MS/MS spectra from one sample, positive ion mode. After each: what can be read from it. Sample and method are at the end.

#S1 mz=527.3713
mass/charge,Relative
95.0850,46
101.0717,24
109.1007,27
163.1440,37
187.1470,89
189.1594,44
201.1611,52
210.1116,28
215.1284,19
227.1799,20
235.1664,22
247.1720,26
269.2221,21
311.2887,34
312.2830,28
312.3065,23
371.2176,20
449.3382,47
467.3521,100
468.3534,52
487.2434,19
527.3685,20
Ion formula probably C33H51O5+. Some main peaks are unassigned, so the spectrum may be mixed. tR 478 s.

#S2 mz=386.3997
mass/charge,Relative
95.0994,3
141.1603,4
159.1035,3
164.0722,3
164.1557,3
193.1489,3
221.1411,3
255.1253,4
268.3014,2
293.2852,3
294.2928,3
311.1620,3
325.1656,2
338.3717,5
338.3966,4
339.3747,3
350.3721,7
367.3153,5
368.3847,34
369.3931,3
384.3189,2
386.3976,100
Ion formula probably C24H52NO2+. tR 471 s.

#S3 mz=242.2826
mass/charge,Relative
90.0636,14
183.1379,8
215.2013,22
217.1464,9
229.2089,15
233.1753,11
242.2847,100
Ion formula probably C16H36N+. A better scan would help confirm this. tR 473 s.

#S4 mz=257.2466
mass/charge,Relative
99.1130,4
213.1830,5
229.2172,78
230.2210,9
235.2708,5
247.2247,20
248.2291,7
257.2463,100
[M+H]+ of C16H32O2; a weak lead is Ethyl myristate, CCCCCCCCCCCCCC(=O)OCC or something close to it. Likely class: Fatty Acyls. tR 496 s.
Structure candidates for C16H32O2 [M+H]+, most likely first: Ethyl myristate, CCCCCCCCCCCCCC(=O)OCC (69%); other (31%)
Peak assignments: 213.1830: C13H25O2+ (loss of C3H8); 229.2172: C14H29O2+ (loss of C2H4); 257.2463: C16H33O2+ (precursor)

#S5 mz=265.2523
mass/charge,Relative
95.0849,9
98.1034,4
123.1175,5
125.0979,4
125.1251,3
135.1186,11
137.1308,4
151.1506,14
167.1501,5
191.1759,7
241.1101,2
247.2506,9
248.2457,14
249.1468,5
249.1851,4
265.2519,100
Ion formula C18H33O+; adduct and structure open. A better scan would help confirm this. tR 466 s.

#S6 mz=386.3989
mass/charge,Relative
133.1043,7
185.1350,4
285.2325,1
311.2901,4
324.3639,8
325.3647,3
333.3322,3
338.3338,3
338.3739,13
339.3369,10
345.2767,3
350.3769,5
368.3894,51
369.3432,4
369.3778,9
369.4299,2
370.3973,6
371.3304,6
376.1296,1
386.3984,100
Likely formula C24H51NO2 ([M+H]+, ion C24H52NO2+). tR 473 s.
Peak assignments: 324.3639: C22H46N+ (loss of C2H6O2); 350.3769: C24H48N+ (loss of 2 H2O); 368.3894: C24H50NO+ (loss of H2O); 386.3984: C24H52NO2+ (precursor)

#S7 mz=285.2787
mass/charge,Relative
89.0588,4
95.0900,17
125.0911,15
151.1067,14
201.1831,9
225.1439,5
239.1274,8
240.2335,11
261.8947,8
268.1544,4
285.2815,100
By mass alone: 89.0588 C4H9O2+. tR 495 s.

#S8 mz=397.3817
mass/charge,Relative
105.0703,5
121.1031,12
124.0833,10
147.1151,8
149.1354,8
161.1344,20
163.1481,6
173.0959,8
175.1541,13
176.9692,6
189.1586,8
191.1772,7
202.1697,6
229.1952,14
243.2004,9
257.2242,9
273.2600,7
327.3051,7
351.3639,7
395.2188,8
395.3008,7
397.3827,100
Ion formula probably C29H49+. A better scan would help confirm this. tR 499 s.

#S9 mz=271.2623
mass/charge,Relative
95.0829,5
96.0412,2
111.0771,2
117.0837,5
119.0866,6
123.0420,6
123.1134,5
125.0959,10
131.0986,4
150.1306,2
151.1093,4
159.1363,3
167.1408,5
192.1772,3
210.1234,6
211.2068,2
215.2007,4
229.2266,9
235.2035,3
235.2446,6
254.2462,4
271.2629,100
Ion formula probably C17H35O2+. tR 470 s.

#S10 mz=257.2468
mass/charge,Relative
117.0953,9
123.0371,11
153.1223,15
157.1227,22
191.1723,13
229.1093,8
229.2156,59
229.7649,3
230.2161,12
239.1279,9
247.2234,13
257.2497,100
Neutral losses: C2H4 to 229.2156. Ranked ion formulas (unconfirmed): C16H33O2+, score 0.17. tR 495 s.

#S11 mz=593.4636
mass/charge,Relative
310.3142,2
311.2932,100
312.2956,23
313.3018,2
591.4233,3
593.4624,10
Ion formula probably C32H65O9+. A better scan would help confirm this. tR 491 s.
Peak assignments: 311.2932: C20H39O2+; 593.4624: C32H65O9+ (precursor)

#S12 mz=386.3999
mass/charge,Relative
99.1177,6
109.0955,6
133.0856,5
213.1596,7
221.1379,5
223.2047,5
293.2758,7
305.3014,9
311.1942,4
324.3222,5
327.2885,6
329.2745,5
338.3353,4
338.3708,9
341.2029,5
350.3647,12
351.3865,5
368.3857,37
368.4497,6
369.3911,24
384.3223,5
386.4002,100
Ion formula probably C24H52NO2+. tR 470 s.

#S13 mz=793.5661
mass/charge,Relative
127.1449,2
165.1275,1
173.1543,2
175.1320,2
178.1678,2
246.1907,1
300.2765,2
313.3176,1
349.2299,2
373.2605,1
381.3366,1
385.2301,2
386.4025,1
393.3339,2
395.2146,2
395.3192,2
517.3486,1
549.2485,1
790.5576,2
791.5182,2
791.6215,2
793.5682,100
Ion formula probably C40H82NaO13+. Another ion of the same compound would help confirm this. tR 473 s.

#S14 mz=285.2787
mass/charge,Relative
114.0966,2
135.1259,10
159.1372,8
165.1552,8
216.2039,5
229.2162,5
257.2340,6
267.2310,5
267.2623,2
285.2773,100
Ion formula C18H37O2+; adduct and structure open. A better scan would help confirm this. tR 492 s.

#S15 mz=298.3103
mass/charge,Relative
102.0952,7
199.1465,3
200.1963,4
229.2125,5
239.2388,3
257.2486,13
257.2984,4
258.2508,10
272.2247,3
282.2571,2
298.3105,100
Ion formula probably C19H40NO+. tR 496 s.

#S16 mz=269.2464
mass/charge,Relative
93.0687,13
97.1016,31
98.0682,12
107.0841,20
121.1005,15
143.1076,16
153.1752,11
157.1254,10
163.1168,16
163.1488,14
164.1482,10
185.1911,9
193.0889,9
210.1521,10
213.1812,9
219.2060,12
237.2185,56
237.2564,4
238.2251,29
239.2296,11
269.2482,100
Ion formula probably C17H33O2+. tR 491 s.

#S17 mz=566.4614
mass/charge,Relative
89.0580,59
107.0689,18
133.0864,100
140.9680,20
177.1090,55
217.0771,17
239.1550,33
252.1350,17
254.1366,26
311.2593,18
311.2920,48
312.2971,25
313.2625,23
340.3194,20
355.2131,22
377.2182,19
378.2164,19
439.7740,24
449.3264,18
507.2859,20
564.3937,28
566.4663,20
Ion formula C30H64NO8+; adduct and structure open. A better scan would help confirm this. tR 495 s.

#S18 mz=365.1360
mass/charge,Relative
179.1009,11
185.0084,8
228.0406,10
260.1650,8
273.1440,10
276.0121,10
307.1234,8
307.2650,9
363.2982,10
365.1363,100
Ion formula probably C20H22NaO5+. A better scan would help confirm this. tR 472 s.

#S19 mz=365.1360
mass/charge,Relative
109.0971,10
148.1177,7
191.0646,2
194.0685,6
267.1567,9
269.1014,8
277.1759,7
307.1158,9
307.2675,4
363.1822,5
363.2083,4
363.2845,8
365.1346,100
Ion formula probably C20H22NaO5+. A better scan would help confirm this. tR 470 s.

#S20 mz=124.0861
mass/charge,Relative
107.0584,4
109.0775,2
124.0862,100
Ion formula C6H10N3+; adduct and structure open. A better scan would help confirm this. tR 466 s.

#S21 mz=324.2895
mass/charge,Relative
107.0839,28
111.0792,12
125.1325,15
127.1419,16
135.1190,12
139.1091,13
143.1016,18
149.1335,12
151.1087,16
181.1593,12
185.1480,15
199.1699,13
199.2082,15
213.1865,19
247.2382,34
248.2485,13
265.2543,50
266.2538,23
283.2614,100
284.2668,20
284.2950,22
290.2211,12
Ion formula C20H38NO2+; adduct and structure open. tR 468 s.

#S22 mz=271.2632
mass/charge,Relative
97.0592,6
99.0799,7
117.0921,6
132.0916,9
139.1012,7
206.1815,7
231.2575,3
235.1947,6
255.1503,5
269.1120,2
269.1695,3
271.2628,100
Ion formula probably C17H35O2+. tR 469 s.

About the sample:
Species: Homo sapiens
Acquired on: maXis
Preparation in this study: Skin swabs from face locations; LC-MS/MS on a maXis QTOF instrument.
Sample metadata: treatment: Colgate facial cleanser; time: day 1, 0 hours after first use; material: facial skin swab
Dataset: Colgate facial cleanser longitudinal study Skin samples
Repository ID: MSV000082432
